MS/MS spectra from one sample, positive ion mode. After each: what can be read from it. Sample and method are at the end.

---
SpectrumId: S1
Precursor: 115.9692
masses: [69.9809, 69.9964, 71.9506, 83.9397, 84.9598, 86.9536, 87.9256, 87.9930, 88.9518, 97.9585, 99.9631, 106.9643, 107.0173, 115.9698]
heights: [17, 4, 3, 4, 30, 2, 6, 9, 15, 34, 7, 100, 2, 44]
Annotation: Reads as inorganic or metal-containing ion. Retention time: 47 s.

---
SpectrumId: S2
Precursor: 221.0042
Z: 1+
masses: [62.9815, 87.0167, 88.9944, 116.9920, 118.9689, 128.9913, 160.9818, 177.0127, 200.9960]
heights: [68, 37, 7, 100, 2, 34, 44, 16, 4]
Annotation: Losses from the precursor: CO2 to 177.0127, C2H4O2 to 160.9818. Retention time: 101 s.

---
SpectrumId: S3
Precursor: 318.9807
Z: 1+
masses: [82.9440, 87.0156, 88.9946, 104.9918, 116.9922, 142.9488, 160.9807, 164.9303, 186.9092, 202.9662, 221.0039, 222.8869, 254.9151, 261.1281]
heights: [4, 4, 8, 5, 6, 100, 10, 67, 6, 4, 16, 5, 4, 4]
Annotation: Reads as inorganic or metal-containing ion. Retention time: 102 s.

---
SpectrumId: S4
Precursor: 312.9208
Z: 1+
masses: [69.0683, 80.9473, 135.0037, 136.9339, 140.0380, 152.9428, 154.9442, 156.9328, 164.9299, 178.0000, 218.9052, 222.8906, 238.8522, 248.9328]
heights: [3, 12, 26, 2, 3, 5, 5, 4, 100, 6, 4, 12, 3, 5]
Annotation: Reads as inorganic or metal-containing ion. Retention time: 124 s.

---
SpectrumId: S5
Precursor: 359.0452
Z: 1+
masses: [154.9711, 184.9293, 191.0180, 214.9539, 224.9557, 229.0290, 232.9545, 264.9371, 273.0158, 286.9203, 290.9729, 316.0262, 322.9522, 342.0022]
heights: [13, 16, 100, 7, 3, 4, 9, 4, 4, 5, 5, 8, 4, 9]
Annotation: Likely Uric acid, O=c1[nH]c(=O)c2[nH]c(O)nc2[nH]1 (C5H4N4O3, [2M+Na]+). Likely class: Imidazopyrimidines. This ion alone may not settle the call. Retention time: 145 s.
Annotated peaks: 154.9711 = C2N2NaO5+

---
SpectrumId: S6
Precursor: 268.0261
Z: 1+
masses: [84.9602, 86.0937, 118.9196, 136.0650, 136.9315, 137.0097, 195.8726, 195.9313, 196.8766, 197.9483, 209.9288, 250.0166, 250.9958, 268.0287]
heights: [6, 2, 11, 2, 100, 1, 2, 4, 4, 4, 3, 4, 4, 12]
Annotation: Candidate ion formulas, none certain: C6H15KNO6S+ (64% of fragment height). Top candidate: [M+K]+ of C6H15NO6S. Under C6H15KNO6S+: fragment formulas: 197.9483 CH5KNO6S+, 195.9313 CH3KNO6S+, 118.9196 KO3S+. Retention time: 177 s.

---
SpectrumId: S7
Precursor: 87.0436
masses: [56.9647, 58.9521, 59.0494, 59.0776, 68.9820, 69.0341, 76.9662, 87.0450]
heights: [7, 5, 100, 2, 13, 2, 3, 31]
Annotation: Tentative composition C4H7O2+. Retention time: 184 s.
Chance of each structure for C4H6O2 [M+H]+: 20% 3,3-dimethyloxiran-2-one, CC1(C)OC1=O; 5% CC(=O)C(C)=O; 75% something else
Annotated peaks: 59.0494 = C3H7O+ (loss of CO); 87.0450 = C4H7O2+ (precursor)

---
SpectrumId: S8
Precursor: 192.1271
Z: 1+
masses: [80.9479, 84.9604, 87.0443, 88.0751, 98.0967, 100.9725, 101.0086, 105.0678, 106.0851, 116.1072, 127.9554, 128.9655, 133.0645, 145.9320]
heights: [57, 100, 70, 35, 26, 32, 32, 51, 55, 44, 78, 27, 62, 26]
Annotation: Unassigned. Retention time: 207 s.

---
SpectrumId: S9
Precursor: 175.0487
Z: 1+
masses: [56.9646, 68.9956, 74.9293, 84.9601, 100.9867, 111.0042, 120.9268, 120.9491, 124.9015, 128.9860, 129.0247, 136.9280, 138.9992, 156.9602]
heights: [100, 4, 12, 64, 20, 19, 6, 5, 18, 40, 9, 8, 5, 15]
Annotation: The ion is C7H8N2NaO2+. This ion alone may not settle the call. Some main peaks are unassigned, so the spectrum may be mixed. Retention time: 216 s.

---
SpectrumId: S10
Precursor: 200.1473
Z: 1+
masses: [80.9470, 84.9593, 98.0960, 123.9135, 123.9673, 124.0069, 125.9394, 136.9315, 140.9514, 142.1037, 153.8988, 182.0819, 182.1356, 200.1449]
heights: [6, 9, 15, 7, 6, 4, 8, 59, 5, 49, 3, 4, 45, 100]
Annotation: Losses from the precursor: H2O to 182.1356. Retention time: 239 s.

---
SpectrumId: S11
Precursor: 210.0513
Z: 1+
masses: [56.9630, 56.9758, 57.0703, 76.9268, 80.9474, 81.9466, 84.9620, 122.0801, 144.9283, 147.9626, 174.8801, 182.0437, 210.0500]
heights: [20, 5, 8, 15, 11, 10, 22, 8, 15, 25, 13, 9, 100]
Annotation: No annotation. Retention time: 252 s.

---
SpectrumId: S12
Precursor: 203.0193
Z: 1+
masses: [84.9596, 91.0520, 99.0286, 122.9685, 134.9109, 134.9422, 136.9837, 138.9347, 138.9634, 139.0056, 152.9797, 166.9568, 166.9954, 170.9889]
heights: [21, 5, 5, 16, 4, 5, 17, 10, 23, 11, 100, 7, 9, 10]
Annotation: Reads as inorganic or metal-containing ion. Retention time: 294 s.

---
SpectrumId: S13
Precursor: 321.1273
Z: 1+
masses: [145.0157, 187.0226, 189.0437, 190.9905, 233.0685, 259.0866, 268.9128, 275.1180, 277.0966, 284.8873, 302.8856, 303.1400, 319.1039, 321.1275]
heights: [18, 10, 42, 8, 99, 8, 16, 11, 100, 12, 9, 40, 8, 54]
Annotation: Candidate ion formulas, none certain: C19H17N2O3+ (50% of fragment height). Retention time: 381 s.

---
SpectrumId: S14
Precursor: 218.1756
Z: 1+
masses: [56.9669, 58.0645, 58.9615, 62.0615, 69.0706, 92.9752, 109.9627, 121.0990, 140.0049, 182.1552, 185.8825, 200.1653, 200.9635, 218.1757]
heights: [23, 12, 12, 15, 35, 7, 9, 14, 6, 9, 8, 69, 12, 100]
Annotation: Ion C11H24NO3+, likely [M+H]+ of C11H23NO3; structure open. Retention time: 405 s.
Chance of each structure for C11H23NO3 [M+H]+: 9% CCCCCCC(O)CC(=O)NCCO (in silico); 5% 11-amino-10-hydroxyundecanoic acid, NCC(O)CCCCCCCCC(=O)O; 5% 6-(5-hydroxypentylamino)hexanoic acid, O=C(O)CCCCCNCCCCCO; 81% something else
Annotated peaks: 58.0645 = C3H8N+; 62.0615 = C2H8NO+; 69.0706 = C5H9+; 182.1552 = C11H20NO+ (loss of 2 H2O); 200.1653 = C11H22NO2+ (loss of H2O); 218.1757 = C11H24NO3+ (precursor)

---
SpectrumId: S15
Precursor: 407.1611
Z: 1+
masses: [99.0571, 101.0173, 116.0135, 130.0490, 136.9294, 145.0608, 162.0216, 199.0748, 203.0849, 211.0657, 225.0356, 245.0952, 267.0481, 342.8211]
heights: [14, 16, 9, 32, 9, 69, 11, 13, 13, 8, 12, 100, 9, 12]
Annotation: No confident match or formula. Retention time: 406 s.

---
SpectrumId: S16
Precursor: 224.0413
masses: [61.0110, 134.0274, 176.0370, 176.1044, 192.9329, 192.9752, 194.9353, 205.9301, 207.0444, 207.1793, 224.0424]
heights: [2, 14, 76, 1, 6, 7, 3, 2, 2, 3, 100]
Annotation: Ion C7H14NO3S2+, likely [M+H]+ of C7H13NO3S2; structure open. Retention time: 430 s.
Chance of each structure for C7H13NO3S2 [M+H]+: 48% 2-acetamido-3-(methylsulfanylmethylsulfanyl)propanoic acid, CSCSCC(NC(C)=O)C(=O)O; 52% something else
Annotated peaks: 134.0274 = C4H8NO2S+ (loss of C3H6OS); 176.0370 = C6H10NO3S+ (loss of CH4S); 224.0424 = C7H14NO3S2+ (precursor)

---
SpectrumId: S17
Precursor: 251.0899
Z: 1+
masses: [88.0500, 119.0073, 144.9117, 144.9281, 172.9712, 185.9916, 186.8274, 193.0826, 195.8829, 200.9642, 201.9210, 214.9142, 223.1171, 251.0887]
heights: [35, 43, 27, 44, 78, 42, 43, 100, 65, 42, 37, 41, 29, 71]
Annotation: Unassigned. Retention time: 496 s.

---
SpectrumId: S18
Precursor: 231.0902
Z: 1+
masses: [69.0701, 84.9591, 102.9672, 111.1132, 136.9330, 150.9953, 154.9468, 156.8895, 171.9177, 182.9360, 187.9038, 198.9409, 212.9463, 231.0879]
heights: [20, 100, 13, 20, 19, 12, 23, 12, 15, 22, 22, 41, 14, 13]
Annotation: No annotation. Retention time: 511 s.

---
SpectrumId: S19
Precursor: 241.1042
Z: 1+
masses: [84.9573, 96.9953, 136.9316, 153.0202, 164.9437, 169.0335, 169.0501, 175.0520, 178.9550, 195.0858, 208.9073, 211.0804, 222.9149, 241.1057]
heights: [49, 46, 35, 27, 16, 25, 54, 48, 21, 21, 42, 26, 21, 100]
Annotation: Unknown. Retention time: 519 s.

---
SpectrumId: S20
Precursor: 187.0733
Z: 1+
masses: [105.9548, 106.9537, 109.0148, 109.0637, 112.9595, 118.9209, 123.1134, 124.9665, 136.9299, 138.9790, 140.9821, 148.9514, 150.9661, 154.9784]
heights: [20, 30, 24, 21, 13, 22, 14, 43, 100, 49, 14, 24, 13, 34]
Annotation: Tentative composition C10H12NaO2+. This ion alone may not settle the call. Some main peaks are unassigned, so the spectrum may be mixed. Retention time: 539 s.

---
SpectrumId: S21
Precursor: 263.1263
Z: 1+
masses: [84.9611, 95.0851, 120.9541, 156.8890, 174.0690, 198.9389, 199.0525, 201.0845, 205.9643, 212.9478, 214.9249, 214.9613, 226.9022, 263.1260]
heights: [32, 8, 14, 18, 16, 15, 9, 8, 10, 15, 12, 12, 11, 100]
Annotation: Not annotated. Retention time: 542 s.

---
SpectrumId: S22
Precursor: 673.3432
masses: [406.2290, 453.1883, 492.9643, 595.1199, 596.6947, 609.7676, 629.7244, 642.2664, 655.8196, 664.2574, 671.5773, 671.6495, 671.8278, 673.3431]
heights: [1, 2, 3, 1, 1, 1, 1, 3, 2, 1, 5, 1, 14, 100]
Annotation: Tentative composition C28H58KO15+. This ion alone may not settle the call. Retention time: 579 s.

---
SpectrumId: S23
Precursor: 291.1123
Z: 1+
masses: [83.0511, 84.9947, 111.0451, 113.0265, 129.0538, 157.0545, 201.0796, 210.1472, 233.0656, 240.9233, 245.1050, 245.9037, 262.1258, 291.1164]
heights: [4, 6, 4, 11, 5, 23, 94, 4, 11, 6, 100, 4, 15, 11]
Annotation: Losses from the precursor: CH2O2 to 245.1050. Candidate ion formulas, none certain: C10H19N4O4S+ (69% of fragment height). Retention time: 629 s.

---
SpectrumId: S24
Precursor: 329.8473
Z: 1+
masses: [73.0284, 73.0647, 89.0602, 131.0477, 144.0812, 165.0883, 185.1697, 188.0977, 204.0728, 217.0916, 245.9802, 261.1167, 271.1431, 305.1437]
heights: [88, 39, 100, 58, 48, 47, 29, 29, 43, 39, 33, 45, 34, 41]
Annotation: No confident match or formula. Retention time: 661 s.

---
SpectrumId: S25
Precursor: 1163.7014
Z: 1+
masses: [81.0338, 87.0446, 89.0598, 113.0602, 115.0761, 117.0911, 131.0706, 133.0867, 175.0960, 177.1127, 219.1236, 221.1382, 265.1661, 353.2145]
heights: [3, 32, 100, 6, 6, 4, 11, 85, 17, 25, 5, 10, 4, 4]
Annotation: Tentative composition C52H107O27+. Retention time: 692 s.
Annotated peaks: 87.0446 = C4H7O2+; 89.0598 = C4H9O2+; 113.0602 = C6H9O2+; 115.0761 = C6H11O2+; 117.0911 = C6H13O2+; 131.0706 = C6H11O3+; 133.0867 = C6H13O3+; 175.0960 = C8H15O4+; 177.1127 = C8H17O4+; 219.1236 = C10H19O5+; 221.1382 = C10H21O5+; 265.1661 = C12H25O6+

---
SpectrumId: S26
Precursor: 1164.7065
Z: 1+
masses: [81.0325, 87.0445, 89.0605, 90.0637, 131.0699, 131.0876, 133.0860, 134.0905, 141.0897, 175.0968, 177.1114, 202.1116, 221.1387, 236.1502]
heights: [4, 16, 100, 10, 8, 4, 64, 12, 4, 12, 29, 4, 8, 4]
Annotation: Ion C52H107O27+, likely [M+H]+ of C52H106O27; structure open. The selected precursor is its M+1 isotope peak. Retention time: 693 s.

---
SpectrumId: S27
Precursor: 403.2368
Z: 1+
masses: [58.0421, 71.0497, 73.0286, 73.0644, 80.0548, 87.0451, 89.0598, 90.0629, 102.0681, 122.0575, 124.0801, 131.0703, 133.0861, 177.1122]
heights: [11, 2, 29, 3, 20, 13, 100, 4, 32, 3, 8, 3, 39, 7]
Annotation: Not annotated. Retention time: 697 s.

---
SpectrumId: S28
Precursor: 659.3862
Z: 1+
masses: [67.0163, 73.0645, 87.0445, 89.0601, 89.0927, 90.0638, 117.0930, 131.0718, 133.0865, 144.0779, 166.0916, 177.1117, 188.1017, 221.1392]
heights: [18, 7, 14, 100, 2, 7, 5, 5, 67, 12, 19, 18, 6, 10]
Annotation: Unassigned. Retention time: 708 s.

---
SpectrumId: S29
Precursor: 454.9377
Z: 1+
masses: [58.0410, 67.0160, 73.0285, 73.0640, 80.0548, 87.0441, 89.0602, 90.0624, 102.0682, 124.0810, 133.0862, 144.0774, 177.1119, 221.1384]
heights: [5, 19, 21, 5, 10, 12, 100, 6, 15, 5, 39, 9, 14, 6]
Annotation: Unassigned. Retention time: 714 s.

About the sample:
Sample origin: Mus musculus
Acquired on: 6545 Q-TOF LC/MS
Latitude and longitude as deposited: 40.00 N, 83.02 W
Material: bronchoalveolar lavage fluid
Treatment: LPS-induced ARDS, no EV
Health: ARDS model
Extract: chloroform-methanol-water (1:3:1)
Title: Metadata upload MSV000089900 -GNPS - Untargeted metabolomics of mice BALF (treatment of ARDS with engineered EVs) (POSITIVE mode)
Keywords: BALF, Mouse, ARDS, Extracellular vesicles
